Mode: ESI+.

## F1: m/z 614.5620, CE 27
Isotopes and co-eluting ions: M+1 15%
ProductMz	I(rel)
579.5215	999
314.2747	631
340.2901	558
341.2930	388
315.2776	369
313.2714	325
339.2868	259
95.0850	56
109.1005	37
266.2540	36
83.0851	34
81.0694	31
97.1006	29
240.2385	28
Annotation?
Ion formula probably C37H74NO5+. The selected precursor is its M+2 isotope peak. Retention 750 s.

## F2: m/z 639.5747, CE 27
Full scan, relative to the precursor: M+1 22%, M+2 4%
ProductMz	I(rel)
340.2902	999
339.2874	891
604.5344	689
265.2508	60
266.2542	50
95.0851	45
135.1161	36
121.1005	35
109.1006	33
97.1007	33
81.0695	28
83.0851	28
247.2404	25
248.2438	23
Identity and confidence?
Ion formula C39H76NO5+; adduct and structure open. Class: Glycerolipids. The selected precursor is its M+1 isotope peak. Retention 749 s.

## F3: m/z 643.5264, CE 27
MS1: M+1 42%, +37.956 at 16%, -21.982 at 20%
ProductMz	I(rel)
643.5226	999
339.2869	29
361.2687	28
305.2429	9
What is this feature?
C39H72NaO5+; most likely C39H72O5 as [M+Na]+. No structure assigned. Class: Glycerolipids. Retention 752 s.
Peak formulas, by exact mass: 643.5226 = C39H72NaO5+ (precursor); 361.2687 = C21H38NaO3+; 305.2429 = C18H34NaO2+

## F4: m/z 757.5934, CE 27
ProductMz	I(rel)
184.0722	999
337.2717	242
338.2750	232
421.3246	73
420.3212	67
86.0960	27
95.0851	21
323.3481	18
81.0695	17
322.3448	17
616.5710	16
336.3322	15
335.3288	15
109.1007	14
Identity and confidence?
Probably PE O-38:3, C43H82NO7P, as [M+H]+. The selected precursor is its M+1 isotope peak. The spectrum may be mixed. Retention 750 s.

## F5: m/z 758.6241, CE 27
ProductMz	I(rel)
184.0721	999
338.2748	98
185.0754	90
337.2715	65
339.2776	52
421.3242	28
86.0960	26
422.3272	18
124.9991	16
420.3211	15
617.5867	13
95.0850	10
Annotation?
Lipid SM 38:2;O2 (C43H85N2O6P, [M+H]+); chains and positions are not fixed. The selected precursor is its M+1 isotope peak. The spectrum may be mixed. Retention 751 s.

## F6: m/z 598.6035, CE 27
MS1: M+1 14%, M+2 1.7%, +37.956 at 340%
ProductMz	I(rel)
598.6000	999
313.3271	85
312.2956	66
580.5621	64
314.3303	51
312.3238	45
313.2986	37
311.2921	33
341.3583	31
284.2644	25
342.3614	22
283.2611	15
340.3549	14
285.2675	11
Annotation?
Ion formula probably C38H78NO3+. The selected precursor is its M+2 isotope peak. Retention 748 s.

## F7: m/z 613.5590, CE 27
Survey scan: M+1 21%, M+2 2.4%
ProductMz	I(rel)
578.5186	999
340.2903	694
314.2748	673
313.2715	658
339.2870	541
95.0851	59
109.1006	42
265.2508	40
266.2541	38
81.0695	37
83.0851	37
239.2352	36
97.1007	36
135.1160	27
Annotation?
Ion formula C37H74NO5+; adduct and structure open. The selected precursor is its M+1 isotope peak. Retention 748 s.

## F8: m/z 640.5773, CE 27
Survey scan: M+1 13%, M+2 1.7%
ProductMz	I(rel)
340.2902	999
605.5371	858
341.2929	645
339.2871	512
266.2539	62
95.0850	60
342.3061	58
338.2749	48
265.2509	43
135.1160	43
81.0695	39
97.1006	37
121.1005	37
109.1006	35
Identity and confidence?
Ion formula C39H76NO5+; adduct and structure open. Class: Glycerolipids. The selected precursor is its M+2 isotope peak. Retention 752 s.

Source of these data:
Source: Helicoverpa armigera
MS platform: Thermo Fusion Tribrid Orbitrap
Sample: method: positive mode; treatment: artificial diet with rCanPI-7 protease inhibitor; medium: artificial diet; material: whole larvae; time: early response (0.5-6 h); chromatography: Reversed phase; ACQUITY UPLC HSS T3 (100 x 2.1mm,1.8um)
Dataset: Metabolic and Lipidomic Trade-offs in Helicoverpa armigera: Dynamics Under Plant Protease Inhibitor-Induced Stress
